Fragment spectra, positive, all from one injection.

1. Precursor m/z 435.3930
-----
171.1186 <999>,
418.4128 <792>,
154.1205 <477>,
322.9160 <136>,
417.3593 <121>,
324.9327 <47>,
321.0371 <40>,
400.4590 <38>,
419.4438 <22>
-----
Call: Ion formula probably C27H51N2O2+. This scan alone may not settle the call. Some main peaks are unassigned, so the spectrum may be mixed. Elutes at 1528 s.

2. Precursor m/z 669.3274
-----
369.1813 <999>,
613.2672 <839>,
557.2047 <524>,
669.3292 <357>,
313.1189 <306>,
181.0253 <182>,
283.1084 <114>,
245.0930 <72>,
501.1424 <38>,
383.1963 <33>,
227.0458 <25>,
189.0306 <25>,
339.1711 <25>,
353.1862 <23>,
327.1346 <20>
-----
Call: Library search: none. Formula candidates: C41H46N2NaO5+ (100% of fragment height). Neutral losses: C4H8 to 613.2672. Elutes at 1481 s.

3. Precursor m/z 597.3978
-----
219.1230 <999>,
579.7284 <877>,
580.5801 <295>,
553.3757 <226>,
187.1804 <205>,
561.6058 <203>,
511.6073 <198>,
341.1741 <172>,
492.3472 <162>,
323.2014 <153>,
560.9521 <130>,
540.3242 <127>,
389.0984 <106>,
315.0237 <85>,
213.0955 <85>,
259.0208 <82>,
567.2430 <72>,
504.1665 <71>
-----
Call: Ion formula C34H53N4O5+; adduct and structure open. Another ion of the same compound would help confirm this. Elutes at 1504 s.

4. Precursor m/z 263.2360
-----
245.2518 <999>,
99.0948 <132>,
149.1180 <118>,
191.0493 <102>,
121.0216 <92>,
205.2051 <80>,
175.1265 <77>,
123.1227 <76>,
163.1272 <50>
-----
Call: Ion formula C18H31O+; adduct and structure open. This scan alone may not settle the call. Some main peaks are unassigned, so the spectrum may be mixed. Elutes at 1498 s.

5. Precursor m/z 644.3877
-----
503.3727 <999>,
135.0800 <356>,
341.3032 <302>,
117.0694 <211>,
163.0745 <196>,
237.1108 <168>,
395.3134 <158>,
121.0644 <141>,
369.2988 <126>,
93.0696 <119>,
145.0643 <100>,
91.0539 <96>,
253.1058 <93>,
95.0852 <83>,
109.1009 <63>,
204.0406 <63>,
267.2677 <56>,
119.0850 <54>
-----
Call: Ion formula probably C33H59NO9P+. Likely class: Glycerophospholipids. Estimated probability 0.88. Elutes at 1478 s.
Peak formulas, by exact mass: 91.0539: C7H7+; 93.0696: C7H9+; 95.0852: C7H11+; 109.1009: C8H13+; 117.0694: C9H9+; 119.0850: C9H11+; 121.0644: C8H9O+; 135.0800: C9H11O+; 145.0643: C10H9O+; 163.0745: C10H11O2+; 204.0406: C7H11NO4P+; 237.1108: C13H17O4+; 253.1058: C13H17O5+; 267.2677: C18H35O+; 341.3032: C21H41O3+; 369.2988: C22H41O4+; 395.3134: C24H43O4+; 503.3727: C31H51O5+

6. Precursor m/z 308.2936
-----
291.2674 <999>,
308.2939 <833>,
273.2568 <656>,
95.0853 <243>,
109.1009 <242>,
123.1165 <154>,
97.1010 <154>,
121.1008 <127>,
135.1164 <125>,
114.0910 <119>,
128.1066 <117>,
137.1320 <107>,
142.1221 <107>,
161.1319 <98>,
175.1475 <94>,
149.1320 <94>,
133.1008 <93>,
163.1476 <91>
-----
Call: Probably FA 20:2 amide, C20H37NO, as [M+H]+. Estimated probability 0.88. Elutes at 1524 s.
Peak formulas, by exact mass: 95.0853: C7H11+; 97.1010: C7H13+; 109.1009: C8H13+; 114.0910: C6H12NO+; 121.1008: C9H13+; 123.1165: C9H15+; 128.1066: C7H14NO+; 133.1008: C10H13+; 135.1164: C10H15+; 137.1320: C10H17+; 142.1221: C8H16NO+; 149.1320: C11H17+; 161.1319: C12H17+; 163.1476: C12H19+; 273.2568: C20H33+; 291.2674: C20H35O+; 308.2939: C20H38NO+ (precursor)

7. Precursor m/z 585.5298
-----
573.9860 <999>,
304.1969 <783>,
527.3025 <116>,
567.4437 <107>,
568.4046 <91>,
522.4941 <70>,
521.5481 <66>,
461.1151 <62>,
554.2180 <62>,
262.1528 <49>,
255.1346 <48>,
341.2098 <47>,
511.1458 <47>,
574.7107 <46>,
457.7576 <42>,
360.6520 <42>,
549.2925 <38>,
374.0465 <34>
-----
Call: Ion formula probably C36H70N2NaO2+. Another ion of the same compound would help confirm this. Some main peaks are unassigned, so the spectrum may be mixed. Elutes at 1503 s.

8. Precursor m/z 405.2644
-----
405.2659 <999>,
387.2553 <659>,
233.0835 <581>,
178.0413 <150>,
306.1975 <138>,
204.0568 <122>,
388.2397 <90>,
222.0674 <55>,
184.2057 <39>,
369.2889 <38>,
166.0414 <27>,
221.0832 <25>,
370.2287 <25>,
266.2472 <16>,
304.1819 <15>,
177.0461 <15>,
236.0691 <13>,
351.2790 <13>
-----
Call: Ion formula probably C24H38ClN2O+. Estimated probability 0.59. Elutes at 1483 s.
Peak formulas, by exact mass: 166.0414: C9H9ClN+; 178.0413: C10H9ClN+; 184.2057: C12H26N+; 204.0568: C12H11ClN+; 222.0674: C12H13ClNO+; 233.0835: C13H14ClN2+; 306.1975: C19H29ClN+; 369.2889: C24H37N2O+; 387.2553: C24H36ClN2+; 388.2397: C24H35ClNO+; 405.2659: C24H38ClN2O+ (precursor)

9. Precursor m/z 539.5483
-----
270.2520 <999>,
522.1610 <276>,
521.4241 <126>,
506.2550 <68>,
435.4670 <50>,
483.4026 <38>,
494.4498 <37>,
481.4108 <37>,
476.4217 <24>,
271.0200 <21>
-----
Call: Ion formula probably C34H71N2O2+. This scan alone may not settle the call. Some main peaks are unassigned, so the spectrum may be mixed. Elutes at 1547 s.

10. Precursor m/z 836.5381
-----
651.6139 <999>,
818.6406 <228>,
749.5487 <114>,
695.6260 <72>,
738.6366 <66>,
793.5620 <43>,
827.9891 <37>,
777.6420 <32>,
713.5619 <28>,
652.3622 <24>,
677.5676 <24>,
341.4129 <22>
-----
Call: Ion formula C46H79NO10P+; adduct and structure open. This scan alone may not settle the call. Elutes at 1491 s.

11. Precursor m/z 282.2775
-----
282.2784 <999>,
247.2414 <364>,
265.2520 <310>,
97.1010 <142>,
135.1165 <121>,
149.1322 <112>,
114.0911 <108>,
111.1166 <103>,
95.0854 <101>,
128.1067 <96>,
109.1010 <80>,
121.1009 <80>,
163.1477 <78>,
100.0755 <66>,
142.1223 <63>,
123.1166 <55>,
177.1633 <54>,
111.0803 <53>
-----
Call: Tentatively the lipid FA 18:1 amide (C18H35NO, [M+H]+). Estimated probability 0.53. Elutes at 1488 s.
Peak formulas, by exact mass: 95.0854: C7H11+; 97.1010: C7H13+; 100.0755: C5H10NO+; 109.1010: C8H13+; 111.0803: C7H11O+; 111.1166: C8H15+; 114.0911: C6H12NO+; 121.1009: C9H13+; 123.1166: C9H15+; 128.1067: C7H14NO+; 135.1165: C10H15+; 142.1223: C8H16NO+; 149.1322: C11H17+; 247.2414: C18H31+; 265.2520: C18H33O+; 282.2784: C18H36NO+ (precursor)

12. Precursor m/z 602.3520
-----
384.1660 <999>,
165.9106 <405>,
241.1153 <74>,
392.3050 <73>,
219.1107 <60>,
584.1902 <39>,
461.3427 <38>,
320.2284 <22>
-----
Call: Likely Cn1c(=O)n(Cc2cc(C(C)(C)C)c(O)c(C(C)(C)C)c2)c(=O)n(Cc2cc(C(C)(C)C)c(O)c(C(C)(C)C)c2)c1=O (C34H49N3O5, [M+Na]+). Likely class: Benzene and substituted derivatives. This scan alone may not settle the call. Estimated probability 0.73. Elutes at 1506 s.
Peak formulas, by exact mass: 219.1107: C10H16N2NaO2+; 241.1153: C9H18N2NaO4+; 384.1660: C22H23N3NaO2+; 392.3050: C26H38N3+
Possible structures for C34H49N3O5 [M+Na]+ (probability): Cn1c(=O)n(Cc2cc(C(C)(C)C)c(O)c(C(C)(C)C)c2)c(=O)n(Cc2cc(C(C)(C)C)c(O)c(C(C)(C)C)c2)c1=O: 0.73; not listed: 0.27

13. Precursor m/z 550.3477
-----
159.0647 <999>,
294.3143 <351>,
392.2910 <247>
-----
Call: Tentatively CCCCCCCCCCCCC=COCC(COP(=O)(O)OCCNC(=O)CCCCC)OC(C)=O or a related isomer (C27H52NO8P, [M+H]+). Likely class: Glycerophospholipids. Estimated probability 0.51. Elutes at 1499 s.
Peak formulas, by exact mass: 159.0647: C7H11O4+; 294.3143: C20H40N+; 392.2910: C20H43NO4P+

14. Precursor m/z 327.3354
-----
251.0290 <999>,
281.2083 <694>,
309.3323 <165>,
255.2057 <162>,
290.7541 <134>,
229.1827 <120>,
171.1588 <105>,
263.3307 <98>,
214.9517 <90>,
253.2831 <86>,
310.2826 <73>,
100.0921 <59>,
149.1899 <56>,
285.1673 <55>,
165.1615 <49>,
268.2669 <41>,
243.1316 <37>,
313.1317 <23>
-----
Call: Ion formula C20H43N2O+; adduct and structure open. This scan alone may not settle the call. Some main peaks are unassigned, so the spectrum may be mixed. Elutes at 1530 s.

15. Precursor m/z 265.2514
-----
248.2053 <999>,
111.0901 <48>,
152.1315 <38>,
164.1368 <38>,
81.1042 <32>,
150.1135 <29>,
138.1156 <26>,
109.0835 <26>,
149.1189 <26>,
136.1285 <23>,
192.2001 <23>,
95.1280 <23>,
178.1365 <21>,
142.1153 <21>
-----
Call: Ion formula C18H33O+; adduct and structure open. This scan alone may not settle the call. Some main peaks are unassigned, so the spectrum may be mixed. Elutes at 1481 s.

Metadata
Species: Mus musculus
Acquired on: LTQ Orbitrap Velos
Study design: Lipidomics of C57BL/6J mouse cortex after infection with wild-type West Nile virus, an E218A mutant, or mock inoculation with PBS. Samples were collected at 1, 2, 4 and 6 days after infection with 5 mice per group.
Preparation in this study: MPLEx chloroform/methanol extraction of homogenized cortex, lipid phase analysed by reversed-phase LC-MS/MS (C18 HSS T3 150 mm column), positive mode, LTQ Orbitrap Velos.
Sample: time: 1 days; material: brain cortex; method: LC-MS/MS lipidomics, positive mode, C18 150 mm; strain: C57BL/6J; extract: MPLEx chloroform/methanol, lipid phase; treatment: West Nile virus E218A mutant
Title: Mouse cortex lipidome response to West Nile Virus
